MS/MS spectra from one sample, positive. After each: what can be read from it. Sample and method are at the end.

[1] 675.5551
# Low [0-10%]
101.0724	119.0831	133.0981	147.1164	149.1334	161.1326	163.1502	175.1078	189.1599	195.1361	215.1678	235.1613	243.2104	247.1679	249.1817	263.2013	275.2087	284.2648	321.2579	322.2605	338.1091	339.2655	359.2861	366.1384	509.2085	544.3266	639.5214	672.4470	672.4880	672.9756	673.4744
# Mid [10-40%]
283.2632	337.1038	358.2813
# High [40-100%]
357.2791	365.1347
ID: Tentative composition C42H75O6+. This scan alone may not settle the call. tR 526 s.

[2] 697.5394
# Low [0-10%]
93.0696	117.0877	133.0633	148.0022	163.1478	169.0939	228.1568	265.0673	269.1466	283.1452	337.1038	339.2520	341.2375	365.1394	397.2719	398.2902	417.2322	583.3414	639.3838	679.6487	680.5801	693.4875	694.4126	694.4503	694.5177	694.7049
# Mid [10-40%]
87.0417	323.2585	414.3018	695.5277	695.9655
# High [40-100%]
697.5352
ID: Tentative composition C42H74NaO6+. Another ion of the same compound would help confirm this. tR 527 s.

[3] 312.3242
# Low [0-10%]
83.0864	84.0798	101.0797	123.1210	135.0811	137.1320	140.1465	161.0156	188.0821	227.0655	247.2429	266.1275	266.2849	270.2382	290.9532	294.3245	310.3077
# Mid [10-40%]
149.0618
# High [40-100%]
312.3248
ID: Tentative composition C20H42NO+. This scan alone may not settle the call. tR 528 s.

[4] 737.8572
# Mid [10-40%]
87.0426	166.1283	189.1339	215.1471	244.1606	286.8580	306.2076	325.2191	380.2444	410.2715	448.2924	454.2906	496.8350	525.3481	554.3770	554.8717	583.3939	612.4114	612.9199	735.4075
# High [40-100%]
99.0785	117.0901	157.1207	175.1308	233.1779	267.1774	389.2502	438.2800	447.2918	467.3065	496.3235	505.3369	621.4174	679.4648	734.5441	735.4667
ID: Fragments with one fitting formula: 117.0901 C6H13O2+. tR 528 s.

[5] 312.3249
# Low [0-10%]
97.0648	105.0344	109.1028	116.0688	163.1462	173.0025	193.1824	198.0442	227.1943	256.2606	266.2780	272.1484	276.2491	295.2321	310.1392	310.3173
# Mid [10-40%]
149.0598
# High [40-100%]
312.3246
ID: Tentative composition C20H42NO+. This scan alone may not settle the call. tR 529 s.

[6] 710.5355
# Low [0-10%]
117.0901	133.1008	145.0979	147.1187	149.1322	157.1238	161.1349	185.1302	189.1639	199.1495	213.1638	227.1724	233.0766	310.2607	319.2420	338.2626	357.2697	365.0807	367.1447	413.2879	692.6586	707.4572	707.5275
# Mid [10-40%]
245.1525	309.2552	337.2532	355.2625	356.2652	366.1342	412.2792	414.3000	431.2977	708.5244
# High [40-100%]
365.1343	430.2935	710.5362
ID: Fragments with one fitting formula: 149.1322 C11H17+, 133.1008 C10H13+. tR 531 s.

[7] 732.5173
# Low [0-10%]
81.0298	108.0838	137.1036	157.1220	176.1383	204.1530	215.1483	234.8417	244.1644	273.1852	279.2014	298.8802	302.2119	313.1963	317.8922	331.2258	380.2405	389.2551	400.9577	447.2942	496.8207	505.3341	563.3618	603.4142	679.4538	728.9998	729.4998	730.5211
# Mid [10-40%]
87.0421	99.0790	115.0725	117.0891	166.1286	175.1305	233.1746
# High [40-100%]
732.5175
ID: Tentative composition C44H71NNaO6+. Another ion of the same compound would help confirm this. tR 532 s.

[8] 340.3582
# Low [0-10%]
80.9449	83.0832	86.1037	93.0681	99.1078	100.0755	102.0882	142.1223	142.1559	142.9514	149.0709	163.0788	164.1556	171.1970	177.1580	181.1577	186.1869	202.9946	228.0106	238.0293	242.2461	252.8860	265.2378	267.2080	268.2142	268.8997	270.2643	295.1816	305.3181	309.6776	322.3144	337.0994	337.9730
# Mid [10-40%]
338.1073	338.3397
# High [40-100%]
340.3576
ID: Fragments with one fitting formula: 142.1223 C8H16NO+, 100.0755 C5H10NO+. tR 532 s.

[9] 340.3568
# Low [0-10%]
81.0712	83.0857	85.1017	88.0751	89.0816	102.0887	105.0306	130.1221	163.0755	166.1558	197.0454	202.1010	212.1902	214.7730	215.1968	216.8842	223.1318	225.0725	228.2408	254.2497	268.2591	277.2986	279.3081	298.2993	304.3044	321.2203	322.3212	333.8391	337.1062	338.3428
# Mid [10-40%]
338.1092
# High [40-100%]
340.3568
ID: Fragments with one fitting formula: 130.1221 C7H16NO+, 88.0751 C4H10NO+, 83.0857 C6H11+. tR 533 s.

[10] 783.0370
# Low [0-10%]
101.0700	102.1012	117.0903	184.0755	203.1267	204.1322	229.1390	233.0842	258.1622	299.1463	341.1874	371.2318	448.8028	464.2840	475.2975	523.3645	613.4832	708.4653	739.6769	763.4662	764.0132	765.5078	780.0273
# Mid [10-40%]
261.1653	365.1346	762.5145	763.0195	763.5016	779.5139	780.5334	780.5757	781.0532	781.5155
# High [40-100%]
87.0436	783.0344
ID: Fragments with one fitting formula: 117.0903 C6H13O2+, 101.0700 C4H9N2O+, 87.0436 C4H7O2+. tR 533 s.

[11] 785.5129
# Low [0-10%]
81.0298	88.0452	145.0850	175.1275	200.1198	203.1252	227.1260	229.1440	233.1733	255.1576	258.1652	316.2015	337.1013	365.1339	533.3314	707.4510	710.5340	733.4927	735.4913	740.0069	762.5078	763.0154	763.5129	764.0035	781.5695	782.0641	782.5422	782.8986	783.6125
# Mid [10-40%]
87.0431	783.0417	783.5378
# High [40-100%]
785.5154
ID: Fragments with one fitting formula: 145.0850 C7H13O3+, 87.0431 C4H7O2+. tR 533 s.

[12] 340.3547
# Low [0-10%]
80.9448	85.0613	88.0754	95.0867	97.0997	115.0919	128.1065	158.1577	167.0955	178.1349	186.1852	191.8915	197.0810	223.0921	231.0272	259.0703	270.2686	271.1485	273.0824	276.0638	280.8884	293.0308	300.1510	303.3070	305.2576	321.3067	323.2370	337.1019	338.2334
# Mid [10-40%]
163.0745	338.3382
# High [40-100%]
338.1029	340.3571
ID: Fragments with one fitting formula: 128.1065 C7H14NO+, 88.0754 C4H10NO+. tR 534 s.

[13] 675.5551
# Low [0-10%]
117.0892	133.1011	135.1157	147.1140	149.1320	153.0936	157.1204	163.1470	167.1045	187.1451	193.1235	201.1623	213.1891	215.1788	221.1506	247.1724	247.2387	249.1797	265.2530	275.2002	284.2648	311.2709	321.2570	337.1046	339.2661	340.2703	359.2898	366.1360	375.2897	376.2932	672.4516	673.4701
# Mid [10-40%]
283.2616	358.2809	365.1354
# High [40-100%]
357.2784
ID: Ion C42H75O6+, likely [M+H]+ of C42H74O6; structure open. tR 534 s.

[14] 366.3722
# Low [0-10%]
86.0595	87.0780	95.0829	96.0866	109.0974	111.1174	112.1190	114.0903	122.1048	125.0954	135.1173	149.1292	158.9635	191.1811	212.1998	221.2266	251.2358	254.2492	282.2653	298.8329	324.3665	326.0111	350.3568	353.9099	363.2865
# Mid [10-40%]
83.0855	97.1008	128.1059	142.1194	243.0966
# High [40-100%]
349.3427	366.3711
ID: Tentative composition C24H48NO+. tR 534 s.

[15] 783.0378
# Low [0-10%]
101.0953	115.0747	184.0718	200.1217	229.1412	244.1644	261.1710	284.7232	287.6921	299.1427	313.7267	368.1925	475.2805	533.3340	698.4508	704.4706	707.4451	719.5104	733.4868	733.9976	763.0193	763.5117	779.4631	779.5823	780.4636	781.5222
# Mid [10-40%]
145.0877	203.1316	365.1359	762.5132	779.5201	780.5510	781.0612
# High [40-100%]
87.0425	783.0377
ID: Fragments with one fitting formula: 115.0747 C6H11O2+, 101.0953 C6H13O+. tR 535 s.

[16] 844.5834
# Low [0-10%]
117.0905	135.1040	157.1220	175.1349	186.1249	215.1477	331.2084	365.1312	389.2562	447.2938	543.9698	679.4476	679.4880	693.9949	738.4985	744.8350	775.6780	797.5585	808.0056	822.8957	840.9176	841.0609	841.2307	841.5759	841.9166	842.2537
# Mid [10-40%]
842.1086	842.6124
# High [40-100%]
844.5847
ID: Fragments with one fitting formula: 157.1220 C9H17O2+, 117.0905 C6H13O2+. tR 535 s.

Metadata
Organism: Homo sapiens
Instrument: maXis
Material: feces
Dataset: Danone fermentation study
Keywords: fecal, fermentation, fermented foods
